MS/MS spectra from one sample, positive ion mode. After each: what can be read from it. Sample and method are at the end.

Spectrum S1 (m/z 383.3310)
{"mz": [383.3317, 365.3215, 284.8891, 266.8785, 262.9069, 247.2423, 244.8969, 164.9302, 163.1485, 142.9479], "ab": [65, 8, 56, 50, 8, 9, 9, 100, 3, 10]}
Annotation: Best ion formula, uncertain: C27H43O+. The call may need more than this one scan. Some main peaks are unassigned, so the spectrum may be mixed.

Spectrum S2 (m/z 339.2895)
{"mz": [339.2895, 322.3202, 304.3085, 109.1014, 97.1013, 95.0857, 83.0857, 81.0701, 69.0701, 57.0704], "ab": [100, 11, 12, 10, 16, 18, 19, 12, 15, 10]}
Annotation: The ion is C21H39O3+. A better scan would help confirm this.
Assigned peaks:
- 57.0704 C4H9+
- 69.0701 C5H9+
- 81.0701 C6H9+
- 83.0857 C6H11+
- 95.0857 C7H11+
- 97.1013 C7H13+
- 109.1014 C8H13+
- 339.2895 C21H39O3+ precursor

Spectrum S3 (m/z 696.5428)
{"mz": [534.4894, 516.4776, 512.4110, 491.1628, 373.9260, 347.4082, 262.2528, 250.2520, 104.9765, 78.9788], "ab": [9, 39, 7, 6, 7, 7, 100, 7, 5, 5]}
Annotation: Mass differences fit C6H12O6 to 516.4776. Formula: undetermined. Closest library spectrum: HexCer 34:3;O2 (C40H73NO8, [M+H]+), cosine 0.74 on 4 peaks; too weak to name it.

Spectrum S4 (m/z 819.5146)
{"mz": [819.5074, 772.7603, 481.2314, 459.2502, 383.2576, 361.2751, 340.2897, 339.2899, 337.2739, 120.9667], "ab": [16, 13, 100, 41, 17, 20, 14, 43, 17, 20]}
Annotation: Likely formula C44H77O10P ([M+Na]+, ion C44H77NaO10P+).
Assigned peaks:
- 337.2739 C21H37O3+
- 339.2899 C21H39O3+
- 361.2751 C23H37O3+
- 481.2314 C23H39NaO7P+
- 819.5074 C44H77NaO10P+ precursor

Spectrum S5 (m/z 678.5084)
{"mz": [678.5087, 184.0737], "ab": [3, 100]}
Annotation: Likely formula C36H72NO8P ([M+H]+, ion C36H73NO8P+).
Assigned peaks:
- 184.0737 C5H15NO4P+
- 678.5087 C36H73NO8P+ precursor

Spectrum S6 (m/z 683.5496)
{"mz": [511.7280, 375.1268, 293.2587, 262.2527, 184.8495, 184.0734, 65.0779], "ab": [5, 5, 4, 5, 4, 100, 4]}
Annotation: Likely the lipid SM 34:2;O2 (C39H77N2O6P, [M+H-H2O]+).
Assigned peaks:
- 184.0734 C5H15NO4P+
- 262.2527 C18H32N+
- 293.2587 C18H33N2O+

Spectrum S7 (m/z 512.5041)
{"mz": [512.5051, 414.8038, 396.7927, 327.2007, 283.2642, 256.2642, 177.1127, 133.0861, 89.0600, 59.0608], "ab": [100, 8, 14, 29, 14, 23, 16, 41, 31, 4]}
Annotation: By mass alone: 133.0861 C6H13O3+, 89.0600 C4H9O2+, 59.0608 C2H7N2+. Commonly read as 133.0861 (polyethylene glycol unit), 89.0600 (polyethylene glycol unit), though other structures fit. Formula: undetermined. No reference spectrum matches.

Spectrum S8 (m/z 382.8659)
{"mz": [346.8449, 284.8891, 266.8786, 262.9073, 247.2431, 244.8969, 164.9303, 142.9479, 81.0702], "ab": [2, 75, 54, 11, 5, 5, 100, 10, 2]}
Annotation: Likely inorganic or metal-containing ion.

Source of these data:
Organism or sample type: Homo sapiens
Mass spectrometer: Thermo Q Exactive Orbitrap
Study design: Lipidomics of LNCaP AI prostate cancer cells, with THEM6 knockout clones studied against control cells. Runs are labelled T0, T1 and T7 across three independent experiments, and in positive and negative polarity.
Preparation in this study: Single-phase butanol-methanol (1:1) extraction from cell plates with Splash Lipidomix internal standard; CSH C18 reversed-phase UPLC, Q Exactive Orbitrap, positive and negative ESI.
Material: LNCaP AI cells
Extract: butanol-methanol (1:1)
Method: positive polarity, reversed-phase C18
Strain: LNCaP AI
Study: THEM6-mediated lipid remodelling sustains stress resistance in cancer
